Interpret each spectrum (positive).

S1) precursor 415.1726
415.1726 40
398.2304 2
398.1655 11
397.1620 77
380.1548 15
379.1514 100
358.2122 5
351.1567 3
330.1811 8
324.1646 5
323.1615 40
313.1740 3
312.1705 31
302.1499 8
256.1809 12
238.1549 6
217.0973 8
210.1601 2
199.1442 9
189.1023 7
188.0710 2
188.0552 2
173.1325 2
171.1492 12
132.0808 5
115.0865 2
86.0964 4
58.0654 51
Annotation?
Neutral losses: H2O to 397.1620, 2 H2O to 379.1514. Ranked ion formulas (unconfirmed): C19H23N6O5+, score 0.76. If right, neutral C19H22N6O5, [M+H]+. Under C19H23N6O5+: peaks explained: 397.1620 C19H21N6O4+, 379.1514 C19H19N6O3+, 323.1615 C17H19N6O+, 312.1705 C18H22N3O2+, 302.1499 C16H20N3O3+, 256.1809 C16H22N3+, 217.0973 C12H13N2O2+, 189.1023 C11H13N2O+, 132.0808 C9H10N+, 86.0964 C5H12N+, 58.0654 C3H8N+. Observed at 5.0 min.

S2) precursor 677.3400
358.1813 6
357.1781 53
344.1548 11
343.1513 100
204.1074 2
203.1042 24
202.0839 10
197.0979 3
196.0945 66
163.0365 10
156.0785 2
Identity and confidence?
Ranked ion formulas (unconfirmed): C36H50N2NaO9+, score 0.15. Observed at 4.5 min.

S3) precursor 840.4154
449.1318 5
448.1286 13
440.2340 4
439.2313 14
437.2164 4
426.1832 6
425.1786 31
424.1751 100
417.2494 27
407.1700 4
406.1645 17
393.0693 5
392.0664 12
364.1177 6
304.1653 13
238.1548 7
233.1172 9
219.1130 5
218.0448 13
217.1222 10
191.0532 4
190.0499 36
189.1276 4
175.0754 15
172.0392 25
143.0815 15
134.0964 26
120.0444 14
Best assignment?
Small ions: 143.0815 C6H11N2O2+, 134.0964 C9H12N+. Observed at 4.7 min.

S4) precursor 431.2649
431.2647 18 [precursor]
415.2342 2
385.0486 3
374.0323 2
329.1850 2
319.1840 3
318.1809 26 [C17H24N3O3+ loss of C6H11NO]
312.1707 2
270.1810 3
233.1284 13 [C13H17N2O2+ loss of C10H18N2O2]
199.1440 2
179.1179 3
162.0911 1
157.0971 7 [C7H13N2O2+]
141.0741 4
140.0706 100 [C7H10NO2+]
135.0999 2
134.0964 46 [C9H12N+]
129.1022 2
128.0705 4 [C6H10NO2+]
113.0790 1
112.0757 31 [C6H10NO+]
58.0654 15 [C3H8N+]
55.0183 1
Which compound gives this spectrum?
C23H35N4O4+; most likely C23H34N4O4 as [M+H]+. No structure assigned. Class: Carboxylic acids and derivatives. Observed at 4.7 min.

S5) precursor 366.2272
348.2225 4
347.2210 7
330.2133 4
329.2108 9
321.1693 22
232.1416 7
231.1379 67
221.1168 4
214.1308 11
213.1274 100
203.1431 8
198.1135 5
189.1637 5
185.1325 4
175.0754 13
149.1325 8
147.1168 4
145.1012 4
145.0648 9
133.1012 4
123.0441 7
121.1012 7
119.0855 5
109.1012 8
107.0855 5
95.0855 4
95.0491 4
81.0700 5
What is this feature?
C20H32NO5+; most likely C20H28O5 as [M+NH4]+. No structure assigned. Observed at 5.1 min.

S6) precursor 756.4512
439.2313 100 [C23H35O8+]
438.2185 4
437.2159 18 [C23H33O8+]
436.2227 2
418.2525 9
417.2493 60 [C21H37O8+]
403.2108 3
343.1510 2
329.1858 3
314.1859 2
306.1421 2
305.1739 10 [C18H25O4+]
304.1654 16
287.1644 2
256.1651 3
238.1550 8
219.1128 6
216.1464 4
215.1431 33 [C15H19O+]
199.1443 3
197.1325 6 [C15H17+]
187.1482 3
147.1168 8 [C11H15+]
143.0815 16
141.0547 2
134.0964 29
115.0866 3
58.0654 6
What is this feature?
Ion formula probably C39H66NO13+. Another ion of the same compound would help confirm this. Observed at 4.6 min.

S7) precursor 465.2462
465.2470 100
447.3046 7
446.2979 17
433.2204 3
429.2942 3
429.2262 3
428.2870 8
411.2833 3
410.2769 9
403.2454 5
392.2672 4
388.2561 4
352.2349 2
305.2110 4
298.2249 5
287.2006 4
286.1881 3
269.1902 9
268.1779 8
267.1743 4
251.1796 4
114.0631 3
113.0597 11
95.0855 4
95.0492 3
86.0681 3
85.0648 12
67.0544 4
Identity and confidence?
Ion formula probably C23H38NaO8+. Another ion of the same compound would help confirm this. Observed at 5.0 min.

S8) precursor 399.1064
358.1813 2
357.1783 7
298.0524 1
259.1307 4
250.0792 4
249.0758 45 [C13H13O5+ loss of C8H6O3]
245.1514 4
238.1055 2
232.0687 2
231.0652 25 [C13H11O4+ loss of C8H8O4]
215.1432 3
215.0702 2
207.0653 2
203.0704 3
202.0838 3
197.0980 3
196.0945 22
187.1486 1
161.0595 1
152.0423 5
151.0390 100 [C8H7O3+]
150.0914 2
147.1171 2
145.1011 1
134.0964 2
119.0855 1
109.1012 1
95.0856 1
Best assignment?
Tentatively Mitorubrinol, Cc1cc(O)cc(O)c1C(=O)OC1(C)C(=O)C=C2C=C(C=CCO)OC=C2C1=O or a related isomer (C21H18O8, [M+H]+). Observed at 4.4 min.
Candidates, with the chance of each: 40% Mitorubrinol, Cc1cc(O)cc(O)c1C(=O)OC1(C)C(=O)C=C2C=C(C=CCO)OC=C2C1=O as [M+H]+; 4% Montagnuphilone A, Cc1cc(O)cc(O)c1C(=O)OC1CC2=C(COC(C=CC(=O)O)=C2)C(=O)C1(C)O as [M+H-H2O]+; 56% none of these

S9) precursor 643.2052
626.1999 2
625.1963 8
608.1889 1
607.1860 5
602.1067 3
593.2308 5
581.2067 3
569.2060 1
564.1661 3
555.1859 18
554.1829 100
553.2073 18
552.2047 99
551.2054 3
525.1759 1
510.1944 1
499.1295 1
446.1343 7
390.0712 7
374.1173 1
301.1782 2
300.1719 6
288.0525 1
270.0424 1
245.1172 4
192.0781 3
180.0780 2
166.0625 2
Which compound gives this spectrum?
Ranked ion formulas (unconfirmed): C36H32N2NaO8+, score 0.34. Observed at 5.0 min.

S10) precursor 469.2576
451.2440 51
433.2360 42 [C28H33O4+ loss of 2 H2O]
409.2557 21
203.1069 23 [C13H15O2+]
201.0915 18 [C13H13O2+]
187.0755 28 [C12H11O2+]
165.1275 100 [C11H17O+]
149.1325 18 [C11H17+]
147.1168 20 [C11H15+]
139.1119 30 [C9H15O+]
137.0599 17 [C8H9O2+]
123.1169 24 [C9H15+]
123.0804 20 [C8H11O+]
121.1012 31
121.0285 25 [C7H5O2+]
111.0804 26 [C7H11O+]
109.1013 28 [C8H13+]
109.0648 26 [C7H9O+]
107.0856 30 [C8H11+]
99.0805 40 [C6H11O+]
97.0648 20 [C6H9O+]
95.0856 31 [C7H11+]
95.0492 17 [C6H7O+]
93.0699 21 [C7H9+]
81.0700 35 [C6H9+]
74.0966 29
71.0856 18 [C5H11+]
69.0700 26 [C5H9+]
What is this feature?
Ion formula probably C28H37O6+. This scan alone may not settle the call. Observed at 5.1 min.

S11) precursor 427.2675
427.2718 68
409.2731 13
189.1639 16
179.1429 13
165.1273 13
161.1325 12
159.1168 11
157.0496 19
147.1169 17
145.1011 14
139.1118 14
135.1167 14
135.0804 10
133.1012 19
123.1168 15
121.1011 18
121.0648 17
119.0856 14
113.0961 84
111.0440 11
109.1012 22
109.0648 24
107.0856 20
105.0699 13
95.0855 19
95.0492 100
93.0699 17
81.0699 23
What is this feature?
Small ions: 165.1273 C11H17O+, 161.1325 C12H17+, 159.1168 C12H15+, 157.0496 C7H9O4+, 147.1169 C11H15+, 145.1011 C11H13+, 139.1118 C9H15O+, 135.1167 C10H15+, 135.0804 C9H11O+, 133.1012 C10H13+, 123.1168 C9H15+, 121.0648 C8H9O+, 119.0856 C9H11+, 113.0961 C7H13O+, 111.0440 C6H7O2+, 109.1012 C8H13+, 109.0648 C7H9O+, 107.0856 C8H11+, 105.0699 C8H9+, 95.0855 C7H11+, 95.0492 C6H7O+, 93.0699 C7H9+, 81.0699 C6H9+. Ranked ion formulas (unconfirmed): C23H39O7+, score 0.36. Observed at 4.4 min.

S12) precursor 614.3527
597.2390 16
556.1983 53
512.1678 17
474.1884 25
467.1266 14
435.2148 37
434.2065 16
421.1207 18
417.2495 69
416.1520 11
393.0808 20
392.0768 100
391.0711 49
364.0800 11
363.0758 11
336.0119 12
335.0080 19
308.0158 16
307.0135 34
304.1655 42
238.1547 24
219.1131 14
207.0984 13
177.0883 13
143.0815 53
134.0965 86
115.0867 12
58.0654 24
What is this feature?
Small ions: 143.0815 C6H11N2O2+, 134.0965 C9H12N+, 115.0867 C5H11N2O+, 58.0654 C3H8N+. Observed at 4.7 min.

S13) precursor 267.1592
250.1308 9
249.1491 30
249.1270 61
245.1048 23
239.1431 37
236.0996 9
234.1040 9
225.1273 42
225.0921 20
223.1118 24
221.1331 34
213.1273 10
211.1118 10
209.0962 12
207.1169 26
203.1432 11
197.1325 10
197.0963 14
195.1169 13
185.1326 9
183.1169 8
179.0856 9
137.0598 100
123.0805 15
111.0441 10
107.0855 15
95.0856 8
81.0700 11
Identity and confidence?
C15H23O4+; most likely C15H22O4 as [M+H]+. No structure assigned. Observed at 4.5 min.

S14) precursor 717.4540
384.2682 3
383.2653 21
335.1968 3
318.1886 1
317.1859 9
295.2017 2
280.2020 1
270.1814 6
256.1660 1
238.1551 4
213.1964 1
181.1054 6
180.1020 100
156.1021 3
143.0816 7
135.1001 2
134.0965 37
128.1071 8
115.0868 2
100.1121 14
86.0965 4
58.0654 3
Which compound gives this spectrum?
Small ions: 143.0816 C6H11N2O2+, 134.0965 C9H12N+, 128.1071 C7H14NO+, 100.1121 C6H14N+. Ranked ion formulas (unconfirmed): C37H61N6O8+, score 0.14. Observed at 4.5 min.

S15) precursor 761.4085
441.2372 1
440.2343 20
439.2314 100
438.2189 1
411.2369 1
403.2102 3
346.1705 8
345.1670 52 [C18H26NaO5+]
327.1568 1
306.1424 2
Annotation?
Tentatively CC1OC(OC2C(OC3CCC4(C)C(=CCC5C4CCC4(C)C5CC5OC6(CCC(CO)CO6)C(C)C54)C3)OC(CO)C(O)C2O)C(O)C(O)C1O or a related isomer (C39H62O13, [M+Na]+). Class: Steroids and steroid derivatives. Another ion of the same compound would help confirm this. Observed at 4.6 min.

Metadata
Species: Alternaria
Acquired on: Q Exactive
Method: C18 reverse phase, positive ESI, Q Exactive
Extract: ethyl acetate
Time: 3 weeks
Material: fungal culture extract
Title: Chemical and Genetic Fungal Diversity
